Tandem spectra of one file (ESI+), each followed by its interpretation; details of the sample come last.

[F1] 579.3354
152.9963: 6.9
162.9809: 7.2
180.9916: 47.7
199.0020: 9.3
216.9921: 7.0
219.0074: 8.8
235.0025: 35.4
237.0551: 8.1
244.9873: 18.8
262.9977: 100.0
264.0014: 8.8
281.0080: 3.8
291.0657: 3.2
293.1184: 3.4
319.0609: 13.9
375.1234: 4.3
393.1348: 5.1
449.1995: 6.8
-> Best ion formula, uncertain: C28H52O10P+. This scan alone may not settle the call. Eluted at 8.3 min.

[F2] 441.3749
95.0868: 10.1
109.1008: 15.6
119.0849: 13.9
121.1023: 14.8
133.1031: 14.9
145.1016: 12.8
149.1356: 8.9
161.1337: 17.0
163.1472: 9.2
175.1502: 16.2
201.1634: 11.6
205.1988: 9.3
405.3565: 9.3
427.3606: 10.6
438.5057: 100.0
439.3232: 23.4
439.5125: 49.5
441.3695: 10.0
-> Composition C30H49O2+; not identified further. This scan alone may not settle the call. Some main peaks are unassigned, so the spectrum may be mixed. Eluted at 8.3 min.

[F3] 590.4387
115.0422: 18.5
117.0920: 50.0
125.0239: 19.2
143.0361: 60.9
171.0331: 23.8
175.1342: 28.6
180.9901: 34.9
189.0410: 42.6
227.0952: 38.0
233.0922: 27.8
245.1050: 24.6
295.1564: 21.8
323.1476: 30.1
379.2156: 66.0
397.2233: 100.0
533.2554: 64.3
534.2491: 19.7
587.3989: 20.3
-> No confident formula. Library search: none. Eluted at 8.4 min.

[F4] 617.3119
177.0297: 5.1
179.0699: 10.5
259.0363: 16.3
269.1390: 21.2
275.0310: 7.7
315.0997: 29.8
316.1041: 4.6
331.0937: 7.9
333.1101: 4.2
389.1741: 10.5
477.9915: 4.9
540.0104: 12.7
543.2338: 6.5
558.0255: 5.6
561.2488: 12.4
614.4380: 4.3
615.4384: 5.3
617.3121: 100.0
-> Losses from the precursor: C4H8 to 561.2488. No confident formula. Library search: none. Eluted at 8.4 min.

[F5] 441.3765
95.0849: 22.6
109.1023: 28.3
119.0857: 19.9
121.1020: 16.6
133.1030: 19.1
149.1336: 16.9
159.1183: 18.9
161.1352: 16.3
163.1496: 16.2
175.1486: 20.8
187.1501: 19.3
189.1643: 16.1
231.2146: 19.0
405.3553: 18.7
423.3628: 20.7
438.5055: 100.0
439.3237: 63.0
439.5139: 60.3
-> Composition C30H49O2+; not identified further. This scan alone may not settle the call. Estimated probability 0.96. Eluted at 8.4 min.
Assigned peaks: m/z 423.3628 C30H47O+ (loss of H2O); m/z 405.3553 C30H45+ (loss of 2 H2O); m/z 189.1643 C14H21+; m/z 187.1501 C14H19+; m/z 175.1486 C13H19+; m/z 163.1496 C12H19+; m/z 159.1183 C12H15+; m/z 149.1336 C11H17+; m/z 133.1030 C10H13+; m/z 121.1020 C9H13+; m/z 119.0857 C9H11+; m/z 109.1023 C8H13+; m/z 95.0849 C7H11+
Candidates for C30H52O4 [M+H-2H2O]+, with the chance of each: Protopanaxatriol, CC(C)=CCCC(C)(O)C1CCC2(C)C1C(O)CC1C3(C)CCC(O)C(C)(C)C3C(O)CC12C (30%); other (70%)

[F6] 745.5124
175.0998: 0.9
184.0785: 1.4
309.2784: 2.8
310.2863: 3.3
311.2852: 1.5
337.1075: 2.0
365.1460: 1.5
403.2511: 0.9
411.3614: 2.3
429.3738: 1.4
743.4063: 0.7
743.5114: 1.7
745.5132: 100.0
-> Best ion formula, uncertain: C38H74NaO12+. Another ion of the same compound would help confirm this. Eluted at 8.5 min.

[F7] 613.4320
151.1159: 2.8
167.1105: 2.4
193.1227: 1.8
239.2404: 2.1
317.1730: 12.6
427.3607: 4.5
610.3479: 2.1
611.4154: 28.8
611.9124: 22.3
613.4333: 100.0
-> Best ion formula, uncertain: C32H62NaO9+. Another ion of the same compound would help confirm this. Eluted at 8.6 min.

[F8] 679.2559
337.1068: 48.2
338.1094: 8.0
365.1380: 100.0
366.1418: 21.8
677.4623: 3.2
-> Ranked ion formulas (unconfirmed): C33H43O15+ (94% of fragment height). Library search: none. Eluted at 8.7 min.

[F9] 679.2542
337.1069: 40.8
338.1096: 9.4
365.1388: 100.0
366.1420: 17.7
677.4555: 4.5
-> Ranked ion formulas (unconfirmed): C40H39O10+ (82% of fragment height). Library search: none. Eluted at 8.7 min.

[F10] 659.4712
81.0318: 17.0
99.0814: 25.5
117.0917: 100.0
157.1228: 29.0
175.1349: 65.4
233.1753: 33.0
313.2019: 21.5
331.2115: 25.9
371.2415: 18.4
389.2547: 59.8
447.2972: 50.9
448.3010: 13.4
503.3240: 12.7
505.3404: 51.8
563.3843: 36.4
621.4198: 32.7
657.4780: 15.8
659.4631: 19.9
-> Ranked ion formulas (unconfirmed): C36H67O10+ (85% of fragment height). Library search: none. Eluted at 8.8 min.

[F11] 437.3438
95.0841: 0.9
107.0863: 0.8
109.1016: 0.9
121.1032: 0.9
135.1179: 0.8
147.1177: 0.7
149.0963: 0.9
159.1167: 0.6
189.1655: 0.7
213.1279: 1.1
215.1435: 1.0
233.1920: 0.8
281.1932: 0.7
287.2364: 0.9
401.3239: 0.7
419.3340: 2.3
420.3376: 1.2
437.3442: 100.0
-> Best ion formula, uncertain: C30H45O2+. Estimated probability 0.84. Eluted at 8.9 min.
Assigned peaks: m/z 437.3442 precursor; m/z 419.3340 C30H43O+ (loss of H2O); m/z 401.3239 C30H41+ (loss of 2 H2O); m/z 287.2364 C20H31O+; m/z 281.1932 C20H25O+; m/z 233.1920 C16H25O+; m/z 215.1435 C15H19O+; m/z 213.1279 C15H17O+; m/z 189.1655 C14H21+; m/z 159.1167 C12H15+; m/z 149.0963 C10H13O+; m/z 147.1177 C11H15+; m/z 135.1179 C10H15+; m/z 121.1032 C9H13+; m/z 109.1016 C8H13+; m/z 107.0863 C8H11+; m/z 95.0841 C7H11+

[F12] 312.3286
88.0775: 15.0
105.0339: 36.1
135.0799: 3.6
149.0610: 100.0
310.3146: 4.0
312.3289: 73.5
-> Composition C20H42NO+; not identified further. This scan alone may not settle the call. Eluted at 8.9 min.

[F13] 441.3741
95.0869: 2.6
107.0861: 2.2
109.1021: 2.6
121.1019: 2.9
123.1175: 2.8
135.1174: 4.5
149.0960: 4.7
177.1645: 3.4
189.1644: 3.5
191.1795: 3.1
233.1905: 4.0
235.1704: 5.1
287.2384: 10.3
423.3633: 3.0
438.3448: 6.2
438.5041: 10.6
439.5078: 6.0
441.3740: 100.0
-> Likely formula C30H48O2 ([M+H]+, ion C30H49O2+). This scan alone may not settle the call. Estimated probability 0.71. Eluted at 8.9 min.
Assigned peaks: m/z 441.3740 precursor; m/z 423.3633 C30H47O+ (loss of H2O); m/z 287.2384 C20H31O+; m/z 235.1704 C15H23O2+; m/z 233.1905 C16H25O+; m/z 191.1795 C14H23+; m/z 189.1644 C14H21+; m/z 177.1645 C13H21+; m/z 149.0960 C10H13O+; m/z 135.1174 C10H15+; m/z 123.1175 C9H15+; m/z 121.1019 C9H13+; m/z 109.1021 C8H13+; m/z 107.0861 C8H11+; m/z 95.0869 C7H11+
Candidates for C30H48O2 [M+H]+, with the chance of each: 11-oxo-alpha-amyrin, CC1CCC2(C)CCC3(C)C(=CC(=O)C4C5(C)CCC(O)C(C)(C)C5CCC43C)C2C1C (12%); 11-oxo-beta-amyrin, CC1(C)CCC2(C)CCC3(C)C(=CC(=O)C4C5(C)CCC(O)C(C)(C)C5CCC43C)C2C1 (10%); other (78%)

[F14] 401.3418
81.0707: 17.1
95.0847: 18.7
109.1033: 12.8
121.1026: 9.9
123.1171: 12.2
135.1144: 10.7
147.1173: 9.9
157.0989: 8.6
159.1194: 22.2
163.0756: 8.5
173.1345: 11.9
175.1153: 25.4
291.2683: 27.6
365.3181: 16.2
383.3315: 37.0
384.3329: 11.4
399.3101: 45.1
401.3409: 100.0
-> Composition C27H45O2+; not identified further. This scan alone may not settle the call. Estimated probability 0.98. Eluted at 9.0 min.
Assigned peaks: m/z 401.3409 precursor; m/z 383.3315 C27H43O+ (loss of H2O); m/z 365.3181 C27H41+ (loss of 2 H2O); m/z 291.2683 C20H35O+; m/z 173.1345 C13H17+; m/z 163.0756 C10H11O2+; m/z 147.1173 C11H15+; m/z 123.1171 C9H15+; m/z 121.1026 C9H13+; m/z 109.1033 C8H13+; m/z 95.0847 C7H11+; m/z 81.0707 C6H9+

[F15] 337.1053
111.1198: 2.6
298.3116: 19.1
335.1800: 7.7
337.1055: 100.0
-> Best ion formula, uncertain: C18H18NaO5+. This scan alone may not settle the call. Eluted at 9.1 min.

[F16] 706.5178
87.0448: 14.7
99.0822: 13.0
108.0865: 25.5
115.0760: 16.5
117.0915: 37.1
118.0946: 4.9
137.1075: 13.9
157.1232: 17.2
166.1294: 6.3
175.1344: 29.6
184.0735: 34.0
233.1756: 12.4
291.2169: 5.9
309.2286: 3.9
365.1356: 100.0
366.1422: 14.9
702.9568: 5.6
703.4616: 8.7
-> Fragments with one fitting formula: 99.0822 C6H11O+, 87.0448 C4H7O2+. No confident formula. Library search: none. Eluted at 9.2 min.

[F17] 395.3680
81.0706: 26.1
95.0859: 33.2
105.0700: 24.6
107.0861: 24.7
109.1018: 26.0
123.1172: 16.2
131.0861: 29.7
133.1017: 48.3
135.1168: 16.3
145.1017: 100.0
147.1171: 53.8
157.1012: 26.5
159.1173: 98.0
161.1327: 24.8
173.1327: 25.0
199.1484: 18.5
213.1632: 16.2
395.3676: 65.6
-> Best ion formula, uncertain: C29H47+. Likely class: Steroids and steroid derivatives. Estimated probability 0.88. Eluted at 9.3 min.
Assigned peaks: m/z 395.3676 precursor; m/z 213.1632 C16H21+; m/z 199.1484 C15H19+; m/z 173.1327 C13H17+; m/z 161.1327 C12H17+; m/z 159.1173 C12H15+; m/z 157.1012 C12H13+; m/z 147.1171 C11H15+; m/z 145.1017 C11H13+; m/z 135.1168 C10H15+; m/z 133.1017 C10H13+; m/z 131.0861 C10H11+; m/z 123.1172 C9H15+; m/z 109.1018 C8H13+; m/z 107.0861 C8H11+; m/z 105.0700 C8H9+; m/z 95.0859 C7H11+; m/z 81.0706 C6H9+
Candidates, with the chance of each: Ikshusterol, CCC(CCC(C)C1CCC2C3C(O)C=C4CC(O)CCC4(C)C3CCC12C)C(C)C as [M+H-2H2O]+ (19%); Stigmast-4-ene-3,6-diol, CCC(CCC(C)C1CCC2C3CC(O)C4=CC(O)CCC4(C)C3CCC12C)C(C)C as [M+H-2H2O]+ (4%); CCC(CCC(C)C1CCC2C3C=CC4=CC=CCC4(C)C3CCC12C)C(C)C as [M+H]+ (4%); other (73%)

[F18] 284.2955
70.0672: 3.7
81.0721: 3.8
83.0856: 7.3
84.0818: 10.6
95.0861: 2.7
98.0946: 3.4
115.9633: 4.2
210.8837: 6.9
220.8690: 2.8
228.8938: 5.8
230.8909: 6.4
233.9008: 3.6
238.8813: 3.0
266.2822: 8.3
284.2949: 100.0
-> Likely formula C18H37NO ([M+H]+, ion C18H38NO+). Eluted at 9.3 min.

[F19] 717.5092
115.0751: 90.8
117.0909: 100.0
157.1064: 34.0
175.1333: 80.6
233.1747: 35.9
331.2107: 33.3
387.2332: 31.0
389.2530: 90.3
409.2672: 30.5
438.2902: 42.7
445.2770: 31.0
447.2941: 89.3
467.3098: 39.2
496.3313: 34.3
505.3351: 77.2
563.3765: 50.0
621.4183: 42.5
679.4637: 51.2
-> Ranked ion formulas (unconfirmed): C39H74O9P+ (92% of fragment height). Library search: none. Eluted at 9.3 min.

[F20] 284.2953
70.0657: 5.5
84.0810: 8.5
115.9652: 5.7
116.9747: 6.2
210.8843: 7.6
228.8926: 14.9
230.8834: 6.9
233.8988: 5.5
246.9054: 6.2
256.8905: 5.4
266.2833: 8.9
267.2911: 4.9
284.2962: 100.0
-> Likely formula C18H37NO ([M+H]+, ion C18H38NO+). Eluted at 9.3 min.

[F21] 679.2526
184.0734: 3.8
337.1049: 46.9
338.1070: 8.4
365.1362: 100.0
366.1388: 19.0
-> Ranked ion formulas (unconfirmed): C40H39O10+ (91% of fragment height). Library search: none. Eluted at 9.4 min.

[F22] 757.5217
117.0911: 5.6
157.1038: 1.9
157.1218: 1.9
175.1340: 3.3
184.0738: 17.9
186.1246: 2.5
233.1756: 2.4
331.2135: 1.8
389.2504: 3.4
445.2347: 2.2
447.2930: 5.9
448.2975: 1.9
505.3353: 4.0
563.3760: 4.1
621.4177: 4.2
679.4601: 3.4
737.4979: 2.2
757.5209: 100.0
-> Best ion formula, uncertain: C42H75N2NaO6P+. Another ion of the same compound would help confirm this. Estimated probability 0.80. Eluted at 9.4 min.
Assigned peaks: m/z 757.5209 precursor; m/z 186.1246 C11H17NNa+; m/z 175.1340 C9H19O3+; m/z 157.1218 C9H17O2+; m/z 117.0911 C6H13O2+

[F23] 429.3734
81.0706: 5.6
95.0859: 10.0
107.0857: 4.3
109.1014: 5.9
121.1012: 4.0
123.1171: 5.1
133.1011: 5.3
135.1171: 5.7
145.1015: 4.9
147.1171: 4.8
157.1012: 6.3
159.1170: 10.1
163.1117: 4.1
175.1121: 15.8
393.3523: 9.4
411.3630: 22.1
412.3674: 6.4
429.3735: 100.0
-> [M+H]+ of C29H48O2; a weak lead is CCC(CCC(C)C1CCC2C3C(=O)C=C4CC(O)CCC4(C)C3CCC12C)C(C)C or something close to it. Likely class: Steroids and steroid derivatives. Estimated probability 0.51. Eluted at 9.4 min.
Assigned peaks: m/z 429.3735 precursor; m/z 411.3630 C29H47O+ (loss of H2O); m/z 393.3523 C29H45+ (loss of 2 H2O); m/z 175.1121 C12H15O+; m/z 163.1117 C11H15O+; m/z 159.1170 C12H15+; m/z 157.1012 C12H13+; m/z 147.1171 C11H15+; m/z 145.1015 C11H13+; m/z 135.1171 C10H15+; m/z 133.1011 C10H13+; m/z 123.1171 C9H15+; m/z 121.1012 C9H13+; m/z 109.1014 C8H13+; m/z 107.0857 C8H11+; m/z 95.0859 C7H11+; m/z 81.0706 C6H9+
Candidates for C29H48O2 [M+H]+, with the chance of each: CCC(CCC(C)C1CCC2C3C(=O)C=C4CC(O)CCC4(C)C3CCC12C)C(C)C (24%); 6alpha-hydroxystigmast-4-en-3-one, CCC(CCC(C)C1CCC2C3CC(O)C4=CC(=O)CCC4(C)C3CCC12C)C(C)C (10%); CCC(CCC(C)C1CCC2C3C(C=O)=C4CC(O)CCC4(C)C3CCC12C)C(C)C (5%); other (61%)

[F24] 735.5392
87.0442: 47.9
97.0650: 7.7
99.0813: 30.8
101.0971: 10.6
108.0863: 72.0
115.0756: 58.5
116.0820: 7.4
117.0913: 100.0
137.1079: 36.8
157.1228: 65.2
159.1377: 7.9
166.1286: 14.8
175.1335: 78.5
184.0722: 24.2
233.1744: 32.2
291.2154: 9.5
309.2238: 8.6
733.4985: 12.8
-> Best ion formula, uncertain: C42H76N2O6P+. This scan alone may not settle the call. Estimated probability 0.82. Eluted at 9.5 min.
Assigned peaks: m/z 309.2238 C22H29O+; m/z 184.0722 C5H15NO4P+; m/z 175.1335 C9H19O3+; m/z 159.1377 C9H19O2+; m/z 157.1228 C9H17O2+; m/z 117.0913 C6H13O2+; m/z 115.0756 C6H11O2+; m/z 101.0971 C6H13O+; m/z 99.0813 C6H11O+; m/z 97.0650 C6H9O+; m/z 87.0442 C4H7O2+

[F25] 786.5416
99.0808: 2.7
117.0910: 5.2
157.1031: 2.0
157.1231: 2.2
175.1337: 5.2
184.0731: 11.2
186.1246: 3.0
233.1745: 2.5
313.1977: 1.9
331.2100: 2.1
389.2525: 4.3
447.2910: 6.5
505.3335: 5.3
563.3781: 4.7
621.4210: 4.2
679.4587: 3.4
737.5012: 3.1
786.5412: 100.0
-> Best ion formula, uncertain: C44H78NNaO7P+. Another ion of the same compound would help confirm this. Estimated probability 0.80. Eluted at 9.6 min.
Assigned peaks: m/z 786.5412 precursor; m/z 233.1745 C12H25O4+; m/z 186.1246 C11H17NNa+; m/z 175.1337 C9H19O3+; m/z 157.1231 C9H17O2+; m/z 157.1031 C12H13+; m/z 117.0910 C6H13O2+; m/z 99.0808 C6H11O+

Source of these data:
Organism or sample type: Homo sapiens
Instrument: maXis
Preparation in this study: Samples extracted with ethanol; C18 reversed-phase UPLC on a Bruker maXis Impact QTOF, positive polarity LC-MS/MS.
Method: C18 RP-UPLC maXis Impact positive mode
Material: oral cavity swab
Clinical group: healthy late preterm infant
